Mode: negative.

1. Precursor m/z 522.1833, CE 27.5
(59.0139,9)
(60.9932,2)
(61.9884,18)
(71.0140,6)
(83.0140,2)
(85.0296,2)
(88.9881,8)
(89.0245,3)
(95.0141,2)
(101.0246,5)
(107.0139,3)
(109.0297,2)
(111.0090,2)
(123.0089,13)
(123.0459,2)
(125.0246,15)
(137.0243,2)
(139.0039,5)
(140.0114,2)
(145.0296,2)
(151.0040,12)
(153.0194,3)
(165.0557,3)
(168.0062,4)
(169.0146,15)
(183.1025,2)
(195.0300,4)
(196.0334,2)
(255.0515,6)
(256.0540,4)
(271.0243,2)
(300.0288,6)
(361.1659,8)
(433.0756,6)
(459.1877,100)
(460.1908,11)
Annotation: By mass alone: 125.0246 C6H5O3-, 71.0140 C3H3O2-, 59.0139 C2H3O2-.

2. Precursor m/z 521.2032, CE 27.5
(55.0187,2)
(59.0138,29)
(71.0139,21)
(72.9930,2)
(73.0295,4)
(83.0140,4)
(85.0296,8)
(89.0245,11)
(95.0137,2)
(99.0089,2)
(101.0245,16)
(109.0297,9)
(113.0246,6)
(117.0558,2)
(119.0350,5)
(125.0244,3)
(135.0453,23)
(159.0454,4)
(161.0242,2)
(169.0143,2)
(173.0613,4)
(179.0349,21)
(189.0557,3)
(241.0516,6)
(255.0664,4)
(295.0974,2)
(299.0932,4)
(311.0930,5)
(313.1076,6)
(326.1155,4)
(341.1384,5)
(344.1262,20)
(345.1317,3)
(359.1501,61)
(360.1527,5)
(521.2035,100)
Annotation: Likely Isolariciresinol 9-O-glucoside, COc1cc(C2c3cc(O)c(OC)cc3CC(COC3OC(CO)C(O)C(O)C3O)C2CO)ccc1O or a close isomer (C26H34O11, [M-H]-). Estimated probability 0.87.
Fragment ions: m/z 521.2035 C26H33O11- (precursor); m/z 359.1501 C20H23O6-; m/z 344.1262 C19H20O6-•; m/z 311.0930 C18H15O5-; m/z 299.0932 C17H15O5-; m/z 255.0664 C15H11O4-; m/z 241.0516 C14H9O4-; m/z 189.0557 C11H9O3-; m/z 179.0349 C9H7O4-; m/z 173.0613 C11H9O2-; m/z 159.0454 C10H7O2-; m/z 135.0453 C8H7O2-; m/z 125.0244 C6H5O3-; m/z 119.0350 C4H7O4-; m/z 113.0246 C5H5O3-; m/z 109.0297 C6H5O2-; m/z 101.0245 C4H5O3-; m/z 89.0245 C3H5O3-; m/z 85.0296 C4H5O2-; m/z 83.0140 C4H3O2-; m/z 73.0295 C3H5O2-; m/z 71.0139 C3H3O2-; m/z 59.0138 C2H3O2-
Candidates for C26H34O11 [M-H]-, with the chance of each: Isolariciresinol 9-O-glucoside, COc1cc(C2c3cc(O)c(OC)cc3CC(COC3OC(CO)C(O)C(O)C3O)C2CO)ccc1O, p=9%; Isolariciresinol 9'-O-glucoside, COc1cc(C2c3cc(O)c(OC)cc3CC(CO)C2COC2OC(CO)C(O)C(O)C2O)ccc1O, p=6%; something else, p=85%

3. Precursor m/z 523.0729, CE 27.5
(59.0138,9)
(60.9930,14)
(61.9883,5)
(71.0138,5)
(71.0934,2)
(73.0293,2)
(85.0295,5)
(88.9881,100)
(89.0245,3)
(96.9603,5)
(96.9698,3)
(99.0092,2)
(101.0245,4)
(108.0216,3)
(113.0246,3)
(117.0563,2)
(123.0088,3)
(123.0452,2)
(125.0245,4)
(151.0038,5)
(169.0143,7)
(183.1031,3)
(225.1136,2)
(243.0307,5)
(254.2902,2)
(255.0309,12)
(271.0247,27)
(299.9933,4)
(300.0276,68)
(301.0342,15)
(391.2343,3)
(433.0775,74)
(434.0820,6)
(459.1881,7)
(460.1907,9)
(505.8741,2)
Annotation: Best ion formula, uncertain: C22H19O15-. Estimated probability 0.61.
Fragment ions: m/z 433.0775 C20H17O11-; m/z 300.0276 C15H8O7-•; m/z 243.0307 C13H7O5-; m/z 169.0143 C7H5O5-; m/z 88.9881 C2HO4-; m/z 85.0295 C4H5O2-; m/z 71.0138 C3H3O2-; m/z 60.9930 CHO3-; m/z 59.0138 C2H3O2-

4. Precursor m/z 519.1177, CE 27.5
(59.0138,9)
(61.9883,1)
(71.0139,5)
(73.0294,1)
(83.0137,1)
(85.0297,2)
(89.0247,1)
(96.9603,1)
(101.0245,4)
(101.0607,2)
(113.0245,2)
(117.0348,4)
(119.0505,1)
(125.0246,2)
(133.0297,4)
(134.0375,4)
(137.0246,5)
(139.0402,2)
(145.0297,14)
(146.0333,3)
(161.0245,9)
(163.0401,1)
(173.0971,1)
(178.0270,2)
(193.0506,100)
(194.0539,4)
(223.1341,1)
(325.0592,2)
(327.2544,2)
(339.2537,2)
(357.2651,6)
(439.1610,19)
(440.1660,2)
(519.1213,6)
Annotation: Formula candidates: C21H27O13S- (score 0.71, explains 79%). Top candidate: [M-H]- of C21H28O13S. Assuming C21H27O13S-: peaks explained: 439.1610 C21H27O10-, 193.0506 C10H9O4-, 161.0245 C9H5O3-, 145.0297 C9H5O2-, 137.0246 C7H5O3-, 117.0348 C8H5O-, 71.0139 C3H3O2-, 59.0138 C2H3O2-. Neutral losses: SO3 to 439.1610.

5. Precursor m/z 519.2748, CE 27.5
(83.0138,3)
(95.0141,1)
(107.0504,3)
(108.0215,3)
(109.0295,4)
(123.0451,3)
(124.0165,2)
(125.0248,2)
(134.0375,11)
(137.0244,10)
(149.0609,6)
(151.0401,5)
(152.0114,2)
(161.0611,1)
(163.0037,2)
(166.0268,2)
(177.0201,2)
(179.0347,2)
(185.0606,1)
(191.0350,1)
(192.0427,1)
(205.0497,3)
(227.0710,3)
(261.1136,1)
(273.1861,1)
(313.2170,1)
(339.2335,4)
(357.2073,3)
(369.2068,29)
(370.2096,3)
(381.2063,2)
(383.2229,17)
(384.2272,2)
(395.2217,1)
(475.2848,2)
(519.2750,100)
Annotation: Formula candidates: C24H43N2O8S- (score 0.23, explains 96%). By mass alone: 151.0401 C8H7O3-, 137.0244 C7H5O3-, 125.0248 C6H5O3-, 123.0451 C7H7O2-, 109.0295 C6H5O2-, 107.0504 C7H7O-, 83.0138 C4H3O2-. Often a marker: 137.0244 (hydroxybenzoate); isomers are possible.

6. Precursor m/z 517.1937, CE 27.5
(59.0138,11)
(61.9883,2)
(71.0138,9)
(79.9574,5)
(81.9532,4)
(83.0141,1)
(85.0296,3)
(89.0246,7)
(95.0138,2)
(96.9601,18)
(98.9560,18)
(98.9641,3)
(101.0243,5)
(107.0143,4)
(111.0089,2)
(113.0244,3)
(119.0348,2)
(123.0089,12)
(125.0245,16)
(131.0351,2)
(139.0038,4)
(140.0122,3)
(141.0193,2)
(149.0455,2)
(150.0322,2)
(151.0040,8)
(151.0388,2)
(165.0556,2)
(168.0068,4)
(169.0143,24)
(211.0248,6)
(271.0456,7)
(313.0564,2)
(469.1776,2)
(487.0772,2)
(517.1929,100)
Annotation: By mass alone: 149.0455 C5H9O5-, 141.0193 C6H5O4-, 131.0351 C5H7O4-, 125.0245 C6H5O3-, 113.0244 C5H5O3-, 111.0089 C5H3O3-, 101.0243 C4H5O3-, 95.0138 C5H3O2-, 89.0246 C3H5O3-, 85.0296 C4H5O2-, 83.0141 C4H3O2-, 71.0138 C3H3O2-, 59.0138 C2H3O2-. Often a marker: 89.0246 (lactate); isomers are possible.

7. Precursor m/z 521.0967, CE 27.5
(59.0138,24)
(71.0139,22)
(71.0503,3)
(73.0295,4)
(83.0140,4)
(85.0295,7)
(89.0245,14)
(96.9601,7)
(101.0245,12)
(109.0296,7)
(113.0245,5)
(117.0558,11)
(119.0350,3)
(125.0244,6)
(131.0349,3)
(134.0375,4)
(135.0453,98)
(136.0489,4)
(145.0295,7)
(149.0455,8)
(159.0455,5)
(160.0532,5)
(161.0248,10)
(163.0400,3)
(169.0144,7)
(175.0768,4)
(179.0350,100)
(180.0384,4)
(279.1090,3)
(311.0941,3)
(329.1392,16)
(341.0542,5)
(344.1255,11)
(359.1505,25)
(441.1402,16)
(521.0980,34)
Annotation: Best ion formula, uncertain: C20H25O14S-. Estimated probability 0.58.
Fragment ions: m/z 521.0980 C20H25O14S- (precursor); m/z 441.1402 C20H25O11-; m/z 329.1392 C19H21O5-; m/z 179.0350 C9H7O4-; m/z 175.0768 C11H11O2-; m/z 169.0144 C7H5O5-; m/z 161.0248 C9H5O3-; m/z 159.0455 C10H7O2-; m/z 149.0455 C5H9O5-; m/z 145.0295 C9H5O2-; m/z 135.0453 C8H7O2-; m/z 125.0244 C6H5O3-; m/z 117.0558 C5H9O3-; m/z 113.0245 C5H5O3-; m/z 109.0296 C6H5O2-; m/z 101.0245 C4H5O3-; m/z 96.9601 HO4S-; m/z 89.0245 C3H5O3-; m/z 85.0295 C4H5O2-; m/z 73.0295 C3H5O2-; m/z 71.0139 C3H3O2-; m/z 59.0138 C2H3O2-

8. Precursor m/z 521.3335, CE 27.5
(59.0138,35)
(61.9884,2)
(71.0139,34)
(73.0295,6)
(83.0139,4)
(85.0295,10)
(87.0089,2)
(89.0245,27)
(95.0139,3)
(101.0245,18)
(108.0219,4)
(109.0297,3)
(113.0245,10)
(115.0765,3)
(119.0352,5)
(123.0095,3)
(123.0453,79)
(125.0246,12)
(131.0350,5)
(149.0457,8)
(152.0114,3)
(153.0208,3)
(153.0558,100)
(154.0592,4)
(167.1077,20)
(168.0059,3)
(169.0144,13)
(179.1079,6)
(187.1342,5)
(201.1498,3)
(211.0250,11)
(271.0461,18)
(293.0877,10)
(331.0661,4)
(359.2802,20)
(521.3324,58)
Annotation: Ion C26H49O10-, likely [M-H]- of C26H50O10; structure open. Estimated probability 0.70.
Fragment ions: m/z 521.3324 C26H49O10- (precursor); m/z 359.2802 C20H39O5-; m/z 293.0877 C11H17O9-; m/z 211.0250 C9H7O6-; m/z 187.1342 C10H19O3-; m/z 179.1079 C11H15O2-; m/z 169.0144 C7H5O5-; m/z 167.1077 C10H15O2-; m/z 153.0558 C8H9O3-; m/z 149.0457 C5H9O5-; m/z 131.0350 C5H7O4-; m/z 125.0246 C6H5O3-; m/z 123.0453 C7H7O2-; m/z 119.0352 C4H7O4-; m/z 113.0245 C5H5O3-; m/z 101.0245 C4H5O3-; m/z 89.0245 C3H5O3-; m/z 85.0295 C4H5O2-; m/z 73.0295 C3H5O2-; m/z 71.0139 C3H3O2-; m/z 59.0138 C2H3O2-
Candidates for C26H50O10 [M-H]-, with the chance of each: polysorbate 20, CCCCCCCCCCCC(=O)OCCOCC(OCCO)C1OCC(OCCO)C1OCCO, p=15%; something else, p=85%

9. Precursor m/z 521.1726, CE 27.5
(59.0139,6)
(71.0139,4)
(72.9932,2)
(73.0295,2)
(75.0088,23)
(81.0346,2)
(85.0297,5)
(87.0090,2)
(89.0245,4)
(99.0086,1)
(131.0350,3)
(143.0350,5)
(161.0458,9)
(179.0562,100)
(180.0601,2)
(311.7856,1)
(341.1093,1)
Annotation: Best ion formula, uncertain: C18H33O17-. Estimated probability 0.67.
Fragment ions: m/z 179.0562 C6H11O6-; m/z 161.0458 C6H9O5-; m/z 143.0350 C6H7O4-; m/z 89.0245 C3H5O3-; m/z 85.0297 C4H5O2-; m/z 75.0088 C2H3O3-; m/z 71.0139 C3H3O2-; m/z 59.0139 C2H3O2-

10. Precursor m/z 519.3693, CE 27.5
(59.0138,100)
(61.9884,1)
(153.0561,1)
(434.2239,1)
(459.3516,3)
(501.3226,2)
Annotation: Best ion formula, uncertain: C31H51O6-. Estimated probability 0.78.
Fragment ions: m/z 59.0138 C2H3O2-

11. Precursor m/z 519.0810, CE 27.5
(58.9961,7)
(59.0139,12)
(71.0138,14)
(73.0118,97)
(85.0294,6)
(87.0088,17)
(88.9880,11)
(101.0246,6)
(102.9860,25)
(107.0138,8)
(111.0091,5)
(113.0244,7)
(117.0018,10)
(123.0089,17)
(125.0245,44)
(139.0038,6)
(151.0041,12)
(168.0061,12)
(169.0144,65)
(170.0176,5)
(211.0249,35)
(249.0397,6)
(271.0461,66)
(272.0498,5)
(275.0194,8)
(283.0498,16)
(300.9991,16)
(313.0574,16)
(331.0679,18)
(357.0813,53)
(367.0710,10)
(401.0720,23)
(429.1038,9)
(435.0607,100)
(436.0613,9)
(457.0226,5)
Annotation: By mass alone: 125.0245 C6H5O3-, 113.0244 C5H5O3-, 101.0246 C4H5O3-, 87.0088 C3H3O3-, 85.0294 C4H5O2-, 71.0138 C3H3O2-, 59.0139 C2H3O2-.

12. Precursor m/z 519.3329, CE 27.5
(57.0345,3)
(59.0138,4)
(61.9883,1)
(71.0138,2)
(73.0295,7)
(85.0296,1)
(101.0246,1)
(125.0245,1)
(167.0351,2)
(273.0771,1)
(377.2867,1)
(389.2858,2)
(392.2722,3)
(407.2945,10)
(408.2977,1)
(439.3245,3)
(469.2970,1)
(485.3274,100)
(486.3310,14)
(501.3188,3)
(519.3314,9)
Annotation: Ion C30H47O7-, likely [M-H]- of C30H48O7; structure open.

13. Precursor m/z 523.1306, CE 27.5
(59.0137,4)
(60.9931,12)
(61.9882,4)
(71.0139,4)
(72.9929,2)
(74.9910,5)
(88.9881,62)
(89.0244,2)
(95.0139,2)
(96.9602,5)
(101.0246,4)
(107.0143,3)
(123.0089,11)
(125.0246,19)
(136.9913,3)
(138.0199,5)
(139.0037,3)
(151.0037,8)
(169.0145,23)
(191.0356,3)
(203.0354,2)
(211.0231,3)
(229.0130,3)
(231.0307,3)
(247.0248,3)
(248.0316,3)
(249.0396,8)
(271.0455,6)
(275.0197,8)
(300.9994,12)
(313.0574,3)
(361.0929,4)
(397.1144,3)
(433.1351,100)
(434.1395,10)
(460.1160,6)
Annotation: Best ion formula, uncertain: C20H27O16-. Estimated probability 0.51.
Fragment ions: m/z 433.1351 C18H25O12-; m/z 275.0197 C13H7O7-; m/z 271.0455 C11H11O8-; m/z 169.0145 C7H5O5-; m/z 125.0246 C6H5O3-; m/z 88.9881 C2HO4-; m/z 71.0139 C3H3O2-; m/z 60.9931 CHO3-; m/z 59.0137 C2H3O2-

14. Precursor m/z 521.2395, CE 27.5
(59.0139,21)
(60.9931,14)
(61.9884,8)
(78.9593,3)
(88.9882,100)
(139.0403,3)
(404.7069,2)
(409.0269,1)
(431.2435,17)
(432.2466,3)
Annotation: Best ion formula, uncertain: C27H37O10-. Estimated probability 0.76.
Fragment ions: m/z 431.2435 C25H35O6-; m/z 88.9882 C2HO4-; m/z 60.9931 CHO3-; m/z 59.0139 C2H3O2-

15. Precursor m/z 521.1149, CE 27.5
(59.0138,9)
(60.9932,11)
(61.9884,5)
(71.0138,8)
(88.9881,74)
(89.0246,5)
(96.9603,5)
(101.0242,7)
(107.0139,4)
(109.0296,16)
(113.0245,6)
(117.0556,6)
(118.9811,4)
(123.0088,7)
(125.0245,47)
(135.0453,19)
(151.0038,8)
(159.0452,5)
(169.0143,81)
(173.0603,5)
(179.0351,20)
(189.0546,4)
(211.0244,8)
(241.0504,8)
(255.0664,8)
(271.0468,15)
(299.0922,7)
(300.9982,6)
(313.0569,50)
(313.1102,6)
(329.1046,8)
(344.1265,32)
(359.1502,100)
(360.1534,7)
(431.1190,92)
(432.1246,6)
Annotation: Best ion formula, uncertain: C20H25O16-. Estimated probability 0.81.
Fragment ions: m/z 431.1190 C18H23O12-; m/z 329.1046 C18H17O6-; m/z 313.0569 C13H13O9-; m/z 299.0922 C17H15O5-; m/z 271.0468 C11H11O8-; m/z 255.0664 C15H11O4-; m/z 241.0504 C14H9O4-; m/z 211.0244 C9H7O6-; m/z 179.0351 C9H7O4-; m/z 173.0603 C11H9O2-; m/z 169.0143 C7H5O5-; m/z 159.0452 C10H7O2-; m/z 135.0453 C8H7O2-; m/z 125.0245 C6H5O3-; m/z 117.0556 C5H9O3-; m/z 113.0245 C5H5O3-; m/z 109.0296 C6H5O2-; m/z 101.0242 C4H5O3-; m/z 89.0246 C3H5O3-; m/z 88.9881 C2HO4-; m/z 71.0138 C3H3O2-; m/z 60.9932 CHO3-; m/z 59.0138 C2H3O2-

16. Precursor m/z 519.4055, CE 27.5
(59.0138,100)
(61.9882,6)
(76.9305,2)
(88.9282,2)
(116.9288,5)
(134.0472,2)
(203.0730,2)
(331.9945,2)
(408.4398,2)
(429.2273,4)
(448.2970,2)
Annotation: Formula candidates: C32H55O5- (score 0.48, explains 38%). By mass alone: 59.0138 C2H3O2-.

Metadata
Species named by the depositors: Syzygium hancei
MS platform: Q Exactive
Title: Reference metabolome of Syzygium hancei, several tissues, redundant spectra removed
